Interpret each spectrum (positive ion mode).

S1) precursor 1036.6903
tall [over 50%]: 86.0970 [C5H12N+]. medium [10 to 50%]: 72.0815 [C4H10N+] 84.0450 [C4H6NO+] 102.0554 [C4H8NO2+] 199.1806 [C11H23N2O+] 201.1235 [C9H17N2O3+] 227.1754 [C12H23N2O2+] 229.1184 [C10H17N2O4+] 328.1867 [C15H26N3O5+] 352.2484 [C20H34NO4+] 370.2586 441.2709. short [up to 10%]: 130.0500 [C5H8NO3+] 154.1591 [C10H20N+] 183.1129 [C9H15N2O2+] 185.1649 [C10H21N2O+] 240.2323 [C15H30NO+] 245.1861 [C12H25N2O3+] 342.2020 465.3326 [C26H45N2O5+] 483.3433 [C26H47N2O6+] 685.4501.
Annotation: C53H94N7O13+; most likely C53H93N7O13 as [M+H]+. No structure assigned. Observed at 336 s.
Candidates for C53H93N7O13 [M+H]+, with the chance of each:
- Surfactin C, CC(C)CCCCCCCCCC1CC(O)=NC(CCC(=O)O)C(O)=NC(CC(C)C)C(O)=NC(CC(C)C)C(O)=NC(C(C)C)C(O)=NC(CC(=O)O)C(O)=NC(CC(C)C)C(O)=NC(CC(C)C)C(=O)O1 0.30
- CCCCCCCCCCCCC1CC(=O)NC(CCC(=O)O)C(=O)NC(CC(C)C)C(=O)NC(CC(C)C)C(=O)NC(C(C)C)C(=O)NC(CC(=O)O)C(=O)NC(CC(C)C)C(=O)NC(CC(C)C)C(=O)O1 0.15
- CC(C)CCCCCCCCCCC1OC(=O)C(CC(C)C)NC(=O)C(CC(C)C)NC(=O)C(CC(=O)O)NC(=O)C(C(C)C)NC(=O)C(CC(C)C)NC(=O)C(CC(C)C)NC(=O)C(CCC(=O)O)NC1=O 0.07
- CCC(C)CCCCCCCCC1CC(O)=NC(CCC(=O)O)C(O)=NC(CC(C)C)C(O)=NC(CC(C)C)C(O)=NC(C(C)C)C(O)=NC(CC(=O)O)C(O)=NC(CC(C)C)C(O)=NC(CC(C)C)C(=O)O1 0.06
- CCC(C)CCCCCCCCC1CC(=O)NC(CCC(=O)O)C(=O)NC(CC(C)C)C(=O)NC(CC(C)C)C(=O)NC(C(C)C)C(=O)NC(CC(=O)O)C(=O)NC(CC(C)C)C(=O)NC(C(C)CC)C(=O)O1 0.05
- something else 0.37

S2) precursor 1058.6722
tall [over 50%]: 1058.6720 [C53H93N7NaO13+ precursor]. medium [10 to 50%]: 320.2310 [C16H31N3NaO2+] 391.2679 481.2633 742.5092. short [up to 10%]: 267.1675 348.2250 [C14H30N5O5+] 365.2524 366.2371 [C17H33N3NaO4+] 368.1798 [C15H27N3NaO6+] 374.2302 375.2734 [C19H36N4NaO2+] 459.3196 463.2529 572.4036 594.3477 671.4724 707.4312 716.4930 814.4937 832.5034 945.5889 [C47H82N6NaO12+ (loss of C6H11NO)].
Annotation: C53H93N7NaO13+; most likely C53H93N7O13 as [M+Na]+. No structure assigned. Class: Peptidomimetics. Observed at 336 s.
Candidates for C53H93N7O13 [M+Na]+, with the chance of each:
- Surfactin C, CC(C)CCCCCCCCCC1CC(O)=NC(CCC(=O)O)C(O)=NC(CC(C)C)C(O)=NC(CC(C)C)C(O)=NC(C(C)C)C(O)=NC(CC(=O)O)C(O)=NC(CC(C)C)C(O)=NC(CC(C)C)C(=O)O1 0.30
- CC(C)CCCCCCCCCCC1OC(=O)C(CC(C)C)NC(=O)C(CC(C)C)NC(=O)C(CC(=O)O)NC(=O)C(C(C)C)NC(=O)C(CC(C)C)NC(=O)C(CC(C)C)NC(=O)C(CCC(=O)O)NC1=O 0.10
- CCCCCCCCCCCCC1CC(=O)NC(CCC(=O)O)C(=O)NC(CC(C)C)C(=O)NC(CC(C)C)C(=O)NC(C(C)C)C(=O)NC(CC(=O)O)C(=O)NC(CC(C)C)C(=O)NC(CC(C)C)C(=O)O1 0.10
- CCC(C)CCCCCCCCC1CC(O)=NC(CCC(=O)O)C(O)=NC(CC(C)C)C(O)=NC(CC(C)C)C(O)=NC(C(C)C)C(O)=NC(CC(=O)O)C(O)=NC(CC(C)C)C(O)=NC(CC(C)C)C(=O)O1 0.06
- CCC(C)CCCCCCCCC1CC(=O)NC(CCC(=O)O)C(=O)NC(CC(C)C)C(=O)NC(CC(C)C)C(=O)NC(C(C)C)C(=O)NC(CC(=O)O)C(=O)NC(CC(C)C)C(=O)NC(C(C)CC)C(=O)O1 0.06
- something else 0.38

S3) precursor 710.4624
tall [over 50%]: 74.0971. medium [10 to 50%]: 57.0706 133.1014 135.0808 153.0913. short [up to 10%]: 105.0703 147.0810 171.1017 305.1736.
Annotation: Low-mass fragments fit 171.1017 C9H15O3+, 153.0913 C9H13O2+, 135.0808 C9H11O+, 133.1014 C10H13+. No formula scored well. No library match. Observed at 336 s.

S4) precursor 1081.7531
tall [over 50%]: 86.0970 [C5H12N+] 1063.6506. medium [10 to 50%]: 84.0450 [C4H6NO+] 102.0553 [C4H8NO2+] 199.1807 [C11H23N2O+] 201.1239 [C9H17N2O3+] 227.1742 286.1150 [C10H16N5O5+] 289.1508 [C11H21N4O5+] 352.2491 [C20H34NO4+] 365.2532 369.1421 441.2726 453.2446 483.3504 498.2672 499.2733 [C18H39N6O10+] 685.4512 699.4899 717.4960 [C42H69O9+] 738.4796 739.4802.
Annotation: C55H101N8O13+; most likely C55H97N7O13 as [M+NH4]+. No structure assigned. A better scan would help confirm this. Observed at 337 s.

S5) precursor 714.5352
tall [over 50%]: 74.0971 283.2627. medium [10 to 50%]: 57.0706 [C4H9+] 89.0602 [C4H9O2+]. short [up to 10%]: 59.0496 [C3H7O+] 85.1014 [C6H13+] 87.0448 [C4H7O2+] 133.0859 [C6H13O3+] 136.1478 283.2968 303.6918 392.1795 441.9628.
Annotation: Composition C36H76NO12+; not identified further. Observed at 337 s.

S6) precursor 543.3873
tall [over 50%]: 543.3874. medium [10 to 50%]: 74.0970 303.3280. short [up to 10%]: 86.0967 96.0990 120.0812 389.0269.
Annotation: Low-mass fragments fit 120.0812 C8H10N+, 86.0967 C5H12N+, 74.0970 C4H12N+. No formula scored well. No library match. Observed at 339 s.

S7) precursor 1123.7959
tall [over 50%]: 86.0970 [C5H12N+]. medium [10 to 50%]: 84.0449 [C4H6NO+] 102.0555 [C4H8NO2+] 199.1806 [C11H23N2O+] 201.1240 [C9H17N2O3+] 227.1754 [C12H23N2O2+] 229.1187 [C10H17N2O4+] 342.2026 [C16H28N3O5+] 352.2480 370.2591 [C20H36NO5+] 455.2864 483.3434 [C26H47N2O6+] 699.4648. short [up to 10%]: 130.0502 [C5H8NO3+] 183.1128 [C9H15N2O2+] 240.2318 [C15H30NO+] 245.1859 [C12H25N2O3+] 283.2022 [C15H27N2O3+] 409.2792 465.3315 [C22H41N8O3+] 568.3678 596.4282.
Annotation: C58H107N8O13+; most likely C58H103N7O13 as [M+NH4]+. No structure assigned. Observed at 339 s.

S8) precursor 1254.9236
tall [over 50%]: 117.0913 [C6H13O2+]. medium [10 to 50%]: 87.0447 [C4H7O2+] 99.0807 [C6H11O+] 115.0757 [C6H11O2+] 175.1324 [C9H19O3+]. short [up to 10%]: 97.0651 [C6H9O+] 101.0965 [C6H13O+] 157.1220 [C9H17O2+] 224.7468 233.1748 572.4976 706.6661.
Annotation: [M+NH4]+ of C63H128O22, probably CC(O)COC(C)COC(C)COC(C)COC(C)COC(C)COC(C)COC(C)COC(C)COC(C)COC(C)COC(C)COC(C)COC(C)COC(C)COC(C)COC(C)COC(C)COC(C)COC(C)COC(C)CO. Observed at 339 s.
Candidates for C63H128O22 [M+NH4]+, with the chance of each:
- CC(O)COC(C)COC(C)COC(C)COC(C)COC(C)COC(C)COC(C)COC(C)COC(C)COC(C)COC(C)COC(C)COC(C)COC(C)COC(C)COC(C)COC(C)COC(C)COC(C)COC(C)CO 0.77
- something else 0.23

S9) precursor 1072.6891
tall [over 50%]: 1072.6877 [C54H95N7NaO13+ precursor]. medium [10 to 50%]: 405.2841 [C20H38N4NaO3+] 495.2758 756.5183. short [up to 10%]: 74.0971 [C4H12N+] 185.2209 196.0696 [C6H11N3NaO3+] 334.2471 [C17H33N3NaO2+] 343.7166 391.2673 [C16H35N6O5+] 400.7976 463.2609 477.2697 608.3609 685.4882 721.4410 742.0949 828.5059 [C37H71N7NaO12+] 846.5140 [C45H72N3O12+] 959.6105.
Annotation: Tentatively CC(C)CCCCCCCCCCC1CC(O)=NC(CCC(=O)O)C(O)=NC(CC(C)C)C(O)=NC(CC(C)C)C(O)=NC(CC(C)C)C(O)=NC(CC(=O)O)C(O)=NC(CC(C)C)C(O)=NC(C(C)C)C(=O)O1 or a related isomer (C54H95N7O13, [M+Na]+). Class: Peptidomimetics. Observed at 340 s.

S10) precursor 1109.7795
tall [over 50%]: 86.0970 [C5H12N+]. medium [10 to 50%]: 84.0450 [C4H6NO+] 102.0554 [C4H8NO2+] 199.1806 [C11H23N2O+] 201.1234 [C9H17N2O3+] 227.1756 [C12H23N2O2+] 328.1863 [C13H24N6O4+•] 352.2482 [C20H34NO4+] 370.2592 [C20H36NO5+] 441.2702 [C20H41O10+] 483.3429 [C26H47N2O6+] 685.4510. short [up to 10%]: 130.0499 [C5H8NO3+] 183.1134 [C9H15N2O2+] 185.1652 [C10H21N2O+] 229.1184 [C10H17N2O4+] 240.2321 [C15H30NO+] 245.1851 296.1969 [C15H26N3O3+] 342.2041 [C17H24N7O+] 465.3334 596.4272.
Annotation: C57H105N8O13+; most likely C57H101N7O13 as [M+NH4]+. No structure assigned. Class: Peptidomimetics. Observed at 341 s.

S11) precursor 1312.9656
tall [over 50%]: 117.0913 [C6H13O2+]. medium [10 to 50%]: 99.0808 [C6H11O+] 115.0759 [C6H11O2+] 157.1224 [C9H17O2+] 175.1328 [C9H19O3+] 303.3272. short [up to 10%]: 97.0652 [C6H9O+] 121.8513 233.1750 [C12H25O4+] 566.7579 840.1708.
Annotation: [M+NH4]+ of C66H134O23; best candidate, uncertain: CC(O)COC(C)COC(C)COC(C)COC(C)COC(C)COC(C)COC(C)COC(C)COC(C)COC(C)COC(C)COC(C)COC(C)COC(C)COC(C)COC(C)COC(C)COC(C)COC(C)COC(C)COC(C)CO. Observed at 345 s.
Candidates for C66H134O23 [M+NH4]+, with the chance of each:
- CC(O)COC(C)COC(C)COC(C)COC(C)COC(C)COC(C)COC(C)COC(C)COC(C)COC(C)COC(C)COC(C)COC(C)COC(C)COC(C)COC(C)COC(C)COC(C)COC(C)COC(C)COC(C)CO 0.61
- something else 0.39

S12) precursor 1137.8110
tall [over 50%]: 86.0969 [C5H12N+]. medium [10 to 50%]: 84.0448 [C4H6NO+] 102.0554 [C4H8NO2+] 199.1806 [C11H23N2O+] 201.1230 [C9H17N2O3+] 227.1761 [C12H23N2O2+] 229.1178 [C10H17N2O4+] 328.1866 [C15H26N3O5+] 342.2025 [C16H28N3O5+] 380.2785 [C18H34N7O2+] 398.2909 [C22H40NO5+] 441.2703 [C20H41O10+] 493.3625 [C24H45N8O3+] 511.3734 [C24H47N8O4+] 685.4511. short [up to 10%]: 130.0500 [C5H8NO3+] 185.1651 [C10H21N2O+] 245.1859 [C12H25N2O3+] 283.2021 [C15H27N2O3+] 303.3201 624.4504 1064.7181.
Annotation: C59H109N8O13+; most likely C59H105N7O13 as [M+NH4]+. No structure assigned. Observed at 347 s.

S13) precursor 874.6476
tall [over 50%]: 311.2947 [C20H39O2+]. medium [10 to 50%]: 89.0601 [C4H9O2+] 303.3159. short [up to 10%]: 71.0861 133.0860 [C6H13O3+] 602.2121 625.8279.
Annotation: C44H92NO15+; most likely C44H88O15 as [M+NH4]+. No structure assigned. Observed at 348 s.
Candidates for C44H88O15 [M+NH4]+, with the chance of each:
- CCCCCCCCCCCCCCCCCC(=O)OCCOCCOCCOCCOCCOCCOCCOCCOCCOCCOCCOCCOCCO (in silico) 0.22
- something else 0.78

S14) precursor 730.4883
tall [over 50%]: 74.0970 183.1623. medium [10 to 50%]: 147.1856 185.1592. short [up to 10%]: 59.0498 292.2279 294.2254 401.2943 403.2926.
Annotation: Low-mass fragments fit 74.0970 C4H12N+. Tentative formulas, best first: C42H68NO9+ 0.39. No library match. Observed at 348 s.

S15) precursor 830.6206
tall [over 50%]: 311.2943 [C20H39O2+]. medium [10 to 50%]: 89.0602 [C4H9O2+] 133.0856 [C6H13O3+]. short [up to 10%]: 59.0496 [C3H7O+] 74.0970 85.1014 177.1127 247.2251 311.3363 546.0672 681.4048.
Annotation: [M+NH4]+ of C42H84O14; probably CCCCCCCCCCCCCCCCCC(=O)OCCOCCOCCOCCOCCOCCOCCOCCOCCOCCOCCOCCO or a near isomer. Class: Fatty Acyls. Observed at 348 s.
Candidates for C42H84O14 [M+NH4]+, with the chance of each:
- CCCCCCCCCCCCCCCCCC(=O)OCCOCCOCCOCCOCCOCCOCCOCCOCCOCCOCCOCCO 0.71
- something else 0.29

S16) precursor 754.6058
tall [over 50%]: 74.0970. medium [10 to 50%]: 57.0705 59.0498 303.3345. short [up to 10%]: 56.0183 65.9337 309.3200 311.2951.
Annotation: Low-mass fragments fit 74.0970 C4H12N+. Tentative formulas, best first: C40H84NO11+ 0.13. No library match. Observed at 350 s.

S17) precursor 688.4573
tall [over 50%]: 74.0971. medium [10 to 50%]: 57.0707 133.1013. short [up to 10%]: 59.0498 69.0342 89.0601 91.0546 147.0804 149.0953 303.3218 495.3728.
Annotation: Low-mass fragments fit 147.0804 C10H11O+, 133.1013 C10H13+. No formula scored well. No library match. Observed at 351 s.

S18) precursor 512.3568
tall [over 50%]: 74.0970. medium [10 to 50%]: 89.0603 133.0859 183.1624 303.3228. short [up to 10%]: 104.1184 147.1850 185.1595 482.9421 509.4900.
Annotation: Low-mass fragments fit 133.0859 C6H13O3+, 89.0603 C4H9O2+, 74.0970 C4H12N+. No formula scored well. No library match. Observed at 357 s.

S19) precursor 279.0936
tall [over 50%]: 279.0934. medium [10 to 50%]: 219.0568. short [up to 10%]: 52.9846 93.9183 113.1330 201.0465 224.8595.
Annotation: Composition C18H16OP+; not identified further. A better scan would help confirm this. Observed at 360 s.

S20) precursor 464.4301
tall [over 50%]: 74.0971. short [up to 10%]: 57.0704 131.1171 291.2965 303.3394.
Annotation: Low-mass fragments fit 74.0971 C4H12N+, 57.0704 C4H9+. No formula scored well. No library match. Observed at 361 s.

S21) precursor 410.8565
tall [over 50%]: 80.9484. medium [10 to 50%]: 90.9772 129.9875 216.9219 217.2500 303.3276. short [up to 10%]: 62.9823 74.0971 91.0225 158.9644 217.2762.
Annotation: Reads as inorganic or metal-containing ion. Observed at 361 s.

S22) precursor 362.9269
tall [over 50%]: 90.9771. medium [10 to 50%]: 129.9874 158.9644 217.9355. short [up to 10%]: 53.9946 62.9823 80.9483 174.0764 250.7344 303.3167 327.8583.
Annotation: Reads as inorganic or metal-containing ion. Observed at 363 s.

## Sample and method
Species: Bacillus subtilis
Treatment: asulam
Project: ChemProp2-Xenobiotic Metabolism
Repository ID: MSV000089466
